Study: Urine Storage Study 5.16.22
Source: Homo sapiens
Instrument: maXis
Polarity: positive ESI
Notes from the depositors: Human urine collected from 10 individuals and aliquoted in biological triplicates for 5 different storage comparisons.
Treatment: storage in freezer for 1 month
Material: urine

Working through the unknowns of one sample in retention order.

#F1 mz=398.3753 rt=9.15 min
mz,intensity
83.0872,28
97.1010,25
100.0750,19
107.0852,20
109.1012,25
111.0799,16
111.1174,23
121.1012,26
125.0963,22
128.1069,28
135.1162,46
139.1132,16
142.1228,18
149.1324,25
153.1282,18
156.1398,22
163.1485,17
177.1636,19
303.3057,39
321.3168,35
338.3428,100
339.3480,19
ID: Low-mass fragments fit 163.1485 C12H19+, 153.1282 C10H17O+, 149.1324 C11H17+, 142.1228 C8H16NO+, 128.1069 C7H14NO+, 125.0963 C8H13O+, 121.1012 C9H13+, 111.1174 C8H15+, 109.1012 C8H13+, 107.0852 C8H11+, 97.1010 C7H13+. No confident formula. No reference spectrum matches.

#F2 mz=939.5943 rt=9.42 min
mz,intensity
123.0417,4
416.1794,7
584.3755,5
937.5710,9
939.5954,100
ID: Best ion formula, uncertain: C56H84NaO10+. Another ion of the same compound would help confirm this.

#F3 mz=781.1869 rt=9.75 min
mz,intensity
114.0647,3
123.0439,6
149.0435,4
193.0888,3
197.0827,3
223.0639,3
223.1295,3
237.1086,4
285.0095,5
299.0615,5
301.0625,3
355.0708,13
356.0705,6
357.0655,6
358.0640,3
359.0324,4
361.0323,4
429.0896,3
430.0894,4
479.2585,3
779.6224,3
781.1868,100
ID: Likely siloxane background ion. This scan alone may not settle the call.

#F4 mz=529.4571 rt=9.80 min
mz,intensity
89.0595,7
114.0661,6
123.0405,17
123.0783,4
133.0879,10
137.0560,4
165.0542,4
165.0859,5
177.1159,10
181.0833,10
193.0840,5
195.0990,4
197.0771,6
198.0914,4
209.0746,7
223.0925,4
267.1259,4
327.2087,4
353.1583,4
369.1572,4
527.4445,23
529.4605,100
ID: Low-mass fragments fit 114.0661 C4H8N3O+, 89.0595 C4H9O2+. Often a marker: 89.0595 (polyethylene glycol unit); isomers are possible. No confident formula. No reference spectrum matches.

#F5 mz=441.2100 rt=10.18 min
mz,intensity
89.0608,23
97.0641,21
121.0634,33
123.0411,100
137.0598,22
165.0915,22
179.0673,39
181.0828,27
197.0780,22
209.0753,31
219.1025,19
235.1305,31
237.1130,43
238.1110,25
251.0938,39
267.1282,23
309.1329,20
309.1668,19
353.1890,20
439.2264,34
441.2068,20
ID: Losses from the precursor: C5H8O4 to 309.1668. Low-mass fragments fit 165.0915 C10H13O2+. No confident formula. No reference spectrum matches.

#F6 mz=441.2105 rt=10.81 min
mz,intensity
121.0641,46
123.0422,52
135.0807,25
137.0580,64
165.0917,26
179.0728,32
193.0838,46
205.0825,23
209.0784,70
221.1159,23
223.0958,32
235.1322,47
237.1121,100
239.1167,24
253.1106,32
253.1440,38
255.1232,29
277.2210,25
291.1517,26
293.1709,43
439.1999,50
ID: Low-mass fragments fit 165.0917 C10H13O2+, 135.0807 C9H11O+. No confident formula. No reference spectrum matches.

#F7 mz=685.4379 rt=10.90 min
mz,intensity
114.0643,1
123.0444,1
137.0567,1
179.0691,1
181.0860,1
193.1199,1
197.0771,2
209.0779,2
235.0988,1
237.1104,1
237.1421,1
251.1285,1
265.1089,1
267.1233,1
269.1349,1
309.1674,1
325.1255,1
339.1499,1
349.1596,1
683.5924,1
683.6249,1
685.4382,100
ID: Best ion formula, uncertain: C42H63NaO4P+. Another ion of the same compound would help confirm this.

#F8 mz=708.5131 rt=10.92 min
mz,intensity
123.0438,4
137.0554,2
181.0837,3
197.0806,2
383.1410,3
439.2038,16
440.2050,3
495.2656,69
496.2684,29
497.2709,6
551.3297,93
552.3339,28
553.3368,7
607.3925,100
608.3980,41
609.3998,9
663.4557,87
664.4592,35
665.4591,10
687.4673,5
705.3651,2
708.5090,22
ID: Losses from the precursor: C2H7N to 663.4557. Tentative formulas, best first: C44H71NO4P+ (score 0.16, explains 66%). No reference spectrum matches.

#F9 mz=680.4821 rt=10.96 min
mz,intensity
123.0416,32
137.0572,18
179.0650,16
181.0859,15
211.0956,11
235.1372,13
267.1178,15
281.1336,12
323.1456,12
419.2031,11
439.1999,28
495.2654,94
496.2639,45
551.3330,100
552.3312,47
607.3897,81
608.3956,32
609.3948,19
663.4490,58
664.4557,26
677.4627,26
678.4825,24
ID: Best ion formula, uncertain: C42H67NO4P+. This scan alone may not settle the call.

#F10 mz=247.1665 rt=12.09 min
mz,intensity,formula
107.0605,11,C6H7N2+
124.0869,100,C6H10N3+
125.0937,7,
148.0869,26,C8H10N3+ (C4H9N3 lost)
165.1144,5,C8H13N4+ (C4H6N2 lost)
ID: Best ion formula, uncertain: C12H19N6+.

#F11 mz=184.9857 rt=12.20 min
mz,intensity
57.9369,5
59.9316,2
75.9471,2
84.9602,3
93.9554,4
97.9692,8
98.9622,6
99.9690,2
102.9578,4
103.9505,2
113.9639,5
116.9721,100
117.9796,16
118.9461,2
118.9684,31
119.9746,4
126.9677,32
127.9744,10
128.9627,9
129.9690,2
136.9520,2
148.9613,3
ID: Likely inorganic or metal-containing ion.

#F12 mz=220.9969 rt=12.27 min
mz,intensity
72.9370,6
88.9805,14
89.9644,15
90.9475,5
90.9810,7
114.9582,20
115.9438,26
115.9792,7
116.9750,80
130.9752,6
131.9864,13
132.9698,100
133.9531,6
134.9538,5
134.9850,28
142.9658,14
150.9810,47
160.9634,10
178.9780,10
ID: Likely inorganic or metal-containing ion.
